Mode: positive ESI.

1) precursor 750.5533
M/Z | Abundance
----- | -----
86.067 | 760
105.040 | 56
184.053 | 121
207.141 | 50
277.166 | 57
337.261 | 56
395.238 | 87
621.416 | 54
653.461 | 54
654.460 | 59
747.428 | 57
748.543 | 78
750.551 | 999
Best ion formula, uncertain: C43H76NO9+. A better scan would help confirm this. Eluted at 7.2 min.

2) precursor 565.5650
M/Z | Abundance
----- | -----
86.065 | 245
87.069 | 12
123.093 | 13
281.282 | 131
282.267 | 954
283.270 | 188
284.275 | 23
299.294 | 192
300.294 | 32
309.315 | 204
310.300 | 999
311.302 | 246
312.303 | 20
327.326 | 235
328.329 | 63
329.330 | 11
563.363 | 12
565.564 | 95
Formula candidates: C36H73N2O2+ 0.11. Eluted at 7.4 min.

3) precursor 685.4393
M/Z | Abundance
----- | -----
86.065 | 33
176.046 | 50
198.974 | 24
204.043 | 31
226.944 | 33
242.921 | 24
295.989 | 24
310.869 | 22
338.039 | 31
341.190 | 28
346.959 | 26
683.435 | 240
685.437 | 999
Best ion formula, uncertain: C42H63NaO4P+. This ion alone may not settle the call. Eluted at 8.4 min.

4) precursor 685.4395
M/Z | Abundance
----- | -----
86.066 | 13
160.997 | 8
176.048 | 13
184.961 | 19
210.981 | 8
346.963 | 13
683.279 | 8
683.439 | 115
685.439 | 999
Best ion formula, uncertain: C42H63NaO4P+. This ion alone may not settle the call. Eluted at 8.4 min.

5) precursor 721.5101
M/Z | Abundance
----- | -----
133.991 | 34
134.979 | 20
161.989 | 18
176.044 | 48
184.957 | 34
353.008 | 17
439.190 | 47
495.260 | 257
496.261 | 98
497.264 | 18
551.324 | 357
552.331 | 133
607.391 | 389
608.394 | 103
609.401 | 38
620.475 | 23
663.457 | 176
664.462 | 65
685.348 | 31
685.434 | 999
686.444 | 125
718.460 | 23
Best ion formula, uncertain: C44H70N2O4P+. This ion alone may not settle the call. Much of the strong signal is not assigned to this ion. Eluted at 8.4 min.

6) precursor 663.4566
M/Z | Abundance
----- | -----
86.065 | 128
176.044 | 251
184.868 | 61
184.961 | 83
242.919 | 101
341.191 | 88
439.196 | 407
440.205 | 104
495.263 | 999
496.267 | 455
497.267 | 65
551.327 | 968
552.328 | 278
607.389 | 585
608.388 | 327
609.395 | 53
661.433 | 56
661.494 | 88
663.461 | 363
Best ion formula, uncertain: C42H64O4P+. This ion alone may not settle the call. Eluted at 8.4 min.

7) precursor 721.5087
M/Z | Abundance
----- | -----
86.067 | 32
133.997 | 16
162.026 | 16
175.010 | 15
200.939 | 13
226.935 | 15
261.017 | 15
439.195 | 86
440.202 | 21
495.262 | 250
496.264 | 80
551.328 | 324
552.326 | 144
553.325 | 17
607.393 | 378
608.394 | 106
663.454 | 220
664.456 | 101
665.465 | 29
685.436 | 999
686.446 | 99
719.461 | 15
Best ion formula, uncertain: C44H70N2O4P+. This ion alone may not settle the call. Eluted at 8.5 min.

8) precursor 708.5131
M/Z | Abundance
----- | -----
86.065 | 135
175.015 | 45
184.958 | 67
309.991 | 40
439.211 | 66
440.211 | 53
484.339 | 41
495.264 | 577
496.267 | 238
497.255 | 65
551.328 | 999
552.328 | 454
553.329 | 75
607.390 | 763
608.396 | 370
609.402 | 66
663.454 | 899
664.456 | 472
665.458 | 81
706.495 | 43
Formula candidates: C37H76NO7P2+ 0.08. Precursor loses C2H7N to 663.454. Eluted at 8.5 min.

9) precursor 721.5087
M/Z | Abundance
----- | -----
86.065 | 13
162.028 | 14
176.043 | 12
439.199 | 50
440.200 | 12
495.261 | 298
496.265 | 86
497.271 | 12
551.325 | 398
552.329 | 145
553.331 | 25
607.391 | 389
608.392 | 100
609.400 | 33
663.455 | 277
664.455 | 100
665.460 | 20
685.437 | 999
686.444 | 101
Best ion formula, uncertain: C44H70N2O4P+. This ion alone may not settle the call. Much of the strong signal is not assigned to this ion. Eluted at 8.5 min.

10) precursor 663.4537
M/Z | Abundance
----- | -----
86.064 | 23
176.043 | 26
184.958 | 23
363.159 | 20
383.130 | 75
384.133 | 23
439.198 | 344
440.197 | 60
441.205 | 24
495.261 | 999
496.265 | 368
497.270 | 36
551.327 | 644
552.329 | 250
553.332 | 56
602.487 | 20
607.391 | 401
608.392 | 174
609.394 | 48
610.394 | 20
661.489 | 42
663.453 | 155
Best ion formula, uncertain: C42H64O4P+. This ion alone may not settle the call. Eluted at 8.5 min.

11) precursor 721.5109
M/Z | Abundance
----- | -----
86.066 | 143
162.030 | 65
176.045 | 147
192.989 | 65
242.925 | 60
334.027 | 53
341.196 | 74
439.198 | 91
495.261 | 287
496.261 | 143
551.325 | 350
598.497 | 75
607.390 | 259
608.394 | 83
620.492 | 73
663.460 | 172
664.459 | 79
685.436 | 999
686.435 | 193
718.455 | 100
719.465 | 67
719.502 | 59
Best ion formula, uncertain: C44H70N2O4P+. This ion alone may not settle the call. Much of the strong signal is not assigned to this ion. Eluted at 8.5 min.

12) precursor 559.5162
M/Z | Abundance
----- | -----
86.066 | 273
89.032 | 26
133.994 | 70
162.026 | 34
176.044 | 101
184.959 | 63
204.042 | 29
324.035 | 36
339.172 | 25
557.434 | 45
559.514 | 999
Reads as inorganic or metal-containing ion. A better scan would help confirm this. Eluted at 8.6 min.

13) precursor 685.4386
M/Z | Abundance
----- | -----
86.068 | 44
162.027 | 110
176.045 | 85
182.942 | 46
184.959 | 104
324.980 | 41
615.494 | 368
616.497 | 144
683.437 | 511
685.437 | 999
Best ion formula, uncertain: C42H63NaO4P+. This ion alone may not settle the call. Eluted at 8.6 min.

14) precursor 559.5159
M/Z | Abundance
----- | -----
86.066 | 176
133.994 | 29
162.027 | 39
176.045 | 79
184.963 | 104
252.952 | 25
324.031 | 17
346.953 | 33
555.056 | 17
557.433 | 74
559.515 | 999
Reads as inorganic or metal-containing ion. A better scan would help confirm this. Eluted at 8.6 min.

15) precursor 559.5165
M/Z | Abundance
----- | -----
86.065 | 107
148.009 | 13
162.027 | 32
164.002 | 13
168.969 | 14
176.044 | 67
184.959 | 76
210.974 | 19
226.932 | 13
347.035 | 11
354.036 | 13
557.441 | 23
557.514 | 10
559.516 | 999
Reads as inorganic or metal-containing ion. A better scan would help confirm this. Eluted at 8.6 min.

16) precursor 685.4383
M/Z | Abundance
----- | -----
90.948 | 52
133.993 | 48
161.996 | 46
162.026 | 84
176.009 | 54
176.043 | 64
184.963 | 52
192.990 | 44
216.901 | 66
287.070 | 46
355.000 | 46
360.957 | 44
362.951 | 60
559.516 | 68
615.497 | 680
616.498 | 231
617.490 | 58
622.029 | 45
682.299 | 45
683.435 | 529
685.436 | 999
Best ion formula, uncertain: C42H63NaO4P+. This ion alone may not settle the call. Much of the strong signal is not assigned to this ion. Eluted at 8.7 min.

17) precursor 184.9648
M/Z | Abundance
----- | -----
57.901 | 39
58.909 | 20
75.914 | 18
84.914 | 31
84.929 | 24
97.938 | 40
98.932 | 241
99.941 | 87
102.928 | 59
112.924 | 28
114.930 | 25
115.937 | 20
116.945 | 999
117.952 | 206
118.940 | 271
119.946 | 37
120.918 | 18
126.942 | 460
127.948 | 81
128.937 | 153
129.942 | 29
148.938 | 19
Reads as inorganic or metal-containing ion. Eluted at 9.4 min.

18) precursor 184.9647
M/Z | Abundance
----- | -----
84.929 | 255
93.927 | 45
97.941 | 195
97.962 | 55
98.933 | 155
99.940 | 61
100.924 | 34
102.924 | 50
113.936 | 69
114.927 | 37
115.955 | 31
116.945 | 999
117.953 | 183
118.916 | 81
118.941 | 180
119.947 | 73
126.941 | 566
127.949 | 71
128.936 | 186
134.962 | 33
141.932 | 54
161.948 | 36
Reads as inorganic or metal-containing ion. Eluted at 9.4 min.

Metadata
Source given for the study: Several mushrooms species
Instrument: impact HD
Extract: methanol
Setting: wild collected, mushroom festival, rural
Material: mushroom fruiting body tissue
Project: Mount Pisgah Mushrooms 2019 Samples
Keywords: Mushrooms, Mount Pisgah
